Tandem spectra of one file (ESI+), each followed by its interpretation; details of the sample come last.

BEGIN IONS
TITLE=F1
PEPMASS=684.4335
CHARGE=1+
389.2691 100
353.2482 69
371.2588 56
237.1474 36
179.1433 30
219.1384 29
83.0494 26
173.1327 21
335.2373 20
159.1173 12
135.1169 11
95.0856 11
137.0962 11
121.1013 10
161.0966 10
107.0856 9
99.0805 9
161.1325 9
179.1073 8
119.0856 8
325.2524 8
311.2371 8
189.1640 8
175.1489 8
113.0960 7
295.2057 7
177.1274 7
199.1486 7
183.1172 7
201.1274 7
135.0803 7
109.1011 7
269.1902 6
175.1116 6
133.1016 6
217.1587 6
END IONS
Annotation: Ion C36H62NO11+, likely [M+NH4]+ of C36H58O11; structure open. Confidence 0.88. Eluted at 164 s.
Peak assignments: 83.0494 C5H7O+ | 95.0856 C7H11+ | 99.0805 C6H11O+ | 107.0856 C8H11+ | 109.1011 C8H13+ | 113.0960 C7H13O+ | 119.0856 C9H11+ | 121.1013 C9H13+ | 133.1016 C10H13+ | 135.0803 C9H11O+ | 135.1169 C10H15+ | 137.0962 C9H13O+ | 159.1173 C12H15+ | 161.0966 C11H13O+ | 161.1325 C12H17+ | 173.1327 C13H17+ | 175.1116 C12H15O+ | 175.1489 C13H19+ | 177.1274 C12H17O+ | 179.1073 C11H15O2+ | 179.1433 C12H19O+ | 183.1172 C14H15+ | 189.1640 C14H21+ | 199.1486 C15H19+ | 201.1274 C14H17O+ | 217.1587 C15H21O+ | 219.1384 C14H19O2+ | 269.1902 C19H25O+ | 295.2057 C21H27O+ | 311.2371 C22H31O+ | 325.2524 C23H33O+ | 335.2373 C24H31O+ | 353.2482 C24H33O2+ | 371.2588 C24H35O3+ | 389.2691 C24H37O4+

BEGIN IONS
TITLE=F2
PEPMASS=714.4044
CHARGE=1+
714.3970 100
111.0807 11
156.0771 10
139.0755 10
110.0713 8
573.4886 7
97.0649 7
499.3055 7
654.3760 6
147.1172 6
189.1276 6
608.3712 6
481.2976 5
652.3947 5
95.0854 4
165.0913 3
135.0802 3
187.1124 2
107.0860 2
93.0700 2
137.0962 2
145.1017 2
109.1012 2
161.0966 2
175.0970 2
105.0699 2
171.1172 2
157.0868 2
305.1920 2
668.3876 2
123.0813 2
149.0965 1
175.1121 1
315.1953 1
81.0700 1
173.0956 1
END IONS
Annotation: By mass alone: 171.1172 C13H15+, 156.0771 C6H10N3O2+, 149.0965 C10H13O+, 147.1172 C11H15+, 145.1017 C11H13+, 137.0962 C9H13O+, 111.0807 C7H11O+, 110.0713 C5H8N3+, 109.1012 C8H13+, 107.0860 C8H11+, 105.0699 C8H9+, 97.0649 C6H9O+, 95.0854 C7H11+, 93.0700 C7H9+, 81.0700 C6H9+. Eluted at 176 s.

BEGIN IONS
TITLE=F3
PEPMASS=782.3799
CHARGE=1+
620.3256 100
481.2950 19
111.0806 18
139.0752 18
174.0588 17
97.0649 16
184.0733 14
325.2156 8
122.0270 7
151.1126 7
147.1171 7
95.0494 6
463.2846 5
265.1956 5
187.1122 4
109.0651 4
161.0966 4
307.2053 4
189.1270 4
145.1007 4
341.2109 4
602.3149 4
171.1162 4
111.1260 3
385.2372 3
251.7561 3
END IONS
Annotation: Ion C39H60NO13S+, likely [M+H]+ of C39H59NO13S; structure open. Likely class: Steroids and steroid derivatives. Confidence 0.80. Eluted at 173 s.
Peak assignments: 95.0494 C6H7O+ | 97.0649 C6H9O+ | 109.0651 C7H9O+ | 111.0806 C7H11O+ | 122.0270 C3H8NO2S+ | 139.0752 C8H11O2+ | 147.1171 C11H15+ | 151.1126 C10H15O+ | 161.0966 C11H13O+ | 174.0588 C7H12NO2S+ | 184.0733 C9H12O4+• | 187.1122 C13H15O+ | 189.1270 C13H17O+ | 265.1956 C20H25+ | 307.2053 C22H27O+ | 325.2156 C22H29O2+ | 463.2846 C30H39O4+ | 481.2950 C30H41O5+ | 620.3256 C33H50NO8S+

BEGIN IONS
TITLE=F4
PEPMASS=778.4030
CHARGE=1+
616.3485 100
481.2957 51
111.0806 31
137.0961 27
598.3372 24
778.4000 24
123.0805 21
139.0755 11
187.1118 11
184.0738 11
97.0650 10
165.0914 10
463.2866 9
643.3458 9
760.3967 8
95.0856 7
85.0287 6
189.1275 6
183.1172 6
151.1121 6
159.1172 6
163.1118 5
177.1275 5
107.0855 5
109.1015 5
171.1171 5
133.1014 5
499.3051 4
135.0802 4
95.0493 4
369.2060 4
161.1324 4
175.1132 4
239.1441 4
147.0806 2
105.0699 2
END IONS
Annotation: Tentative composition C40H60NO14+. Confidence 0.58. Eluted at 167 s.
Peak assignments: 85.0287 C4H5O2+ | 95.0493 C6H7O+ | 95.0856 C7H11+ | 97.0650 C6H9O+ | 107.0855 C8H11+ | 109.1015 C8H13+ | 111.0806 C7H11O+ | 123.0805 C8H11O+ | 133.1014 C10H13+ | 135.0802 C9H11O+ | 137.0961 C9H13O+ | 139.0755 C8H11O2+ | 151.1121 C10H15O+ | 159.1172 C12H15+ | 163.1118 C11H15O+ | 165.0914 C10H13O2+ | 171.1171 C13H15+ | 177.1275 C12H17O+ | 183.1172 C14H15+ | 184.0738 C9H12O4+• | 187.1118 C13H15O+ | 189.1275 C13H17O+ | 463.2866 C30H39O4+ | 481.2957 C30H41O5+ | 499.3051 C30H43O6+ | 598.3372 C34H48NO8+ | 616.3485 C34H50NO9+ | 643.3458 C36H51O10+ | 778.4000 C40H60NO14+ precursor

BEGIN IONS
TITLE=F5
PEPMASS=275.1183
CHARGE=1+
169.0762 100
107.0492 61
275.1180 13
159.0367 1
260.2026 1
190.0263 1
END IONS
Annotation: Tentative composition C18H15N2O+. Confidence 0.65. Eluted at 167 s.
Peak assignments: 107.0492 C7H7O+ | 169.0762 C11H9N2+ | 275.1180 C18H15N2O+ precursor

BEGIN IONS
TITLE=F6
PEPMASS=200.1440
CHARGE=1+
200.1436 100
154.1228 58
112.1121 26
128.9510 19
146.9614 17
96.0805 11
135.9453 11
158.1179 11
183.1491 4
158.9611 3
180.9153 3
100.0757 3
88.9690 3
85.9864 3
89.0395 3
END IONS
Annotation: By mass alone: 96.0805 C6H10N+. Eluted at 171 s.

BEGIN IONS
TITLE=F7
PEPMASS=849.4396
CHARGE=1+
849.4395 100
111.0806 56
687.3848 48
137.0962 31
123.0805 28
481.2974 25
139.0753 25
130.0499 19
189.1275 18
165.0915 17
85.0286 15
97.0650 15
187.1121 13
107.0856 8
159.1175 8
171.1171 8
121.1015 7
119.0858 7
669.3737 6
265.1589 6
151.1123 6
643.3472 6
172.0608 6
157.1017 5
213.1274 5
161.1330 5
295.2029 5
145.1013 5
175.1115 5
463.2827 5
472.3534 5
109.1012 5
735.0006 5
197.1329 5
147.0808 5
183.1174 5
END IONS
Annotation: Losses from the precursor: C6H10O5 to 687.3848, C6H12O6 to 669.3737. By mass alone: 172.0608 C7H10NO4+, 171.1171 C13H15+, 165.0915 C10H13O2+, 161.1330 C12H17+, 159.1175 C12H15+, 157.1017 C12H13+, 151.1123 C10H15O+, 145.1013 C11H13+, 137.0962 C9H13O+, 130.0499 C5H8NO3+, 123.0805 C8H11O+, 121.1015 C9H13+, 119.0858 C9H11+, 111.0806 C7H11O+, 109.1012 C8H13+, 107.0856 C8H11+, 97.0650 C6H9O+, 85.0286 C4H5O2+. Eluted at 170 s.

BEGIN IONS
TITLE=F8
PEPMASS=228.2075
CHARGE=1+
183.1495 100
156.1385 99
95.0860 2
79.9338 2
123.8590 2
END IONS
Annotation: Tentative composition C12H26N3O+. A better scan would help confirm this. Confidence 0.84. Eluted at 172 s.
Peak assignments: 156.1385 C9H18NO+ (loss of C3H8N2) | 183.1495 C10H19N2O+ (loss of C2H7N)

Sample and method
Species: Cucumis melo and Bacillus subtilis
Instrument: Q Exactive
Preparation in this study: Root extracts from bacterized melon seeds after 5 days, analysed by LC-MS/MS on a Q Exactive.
Sample metadata: setting: root position: inicio; time: 5 days; material: seed root
Data set: Bacterized roots 3
Keywords: bacterial interactions
Accession: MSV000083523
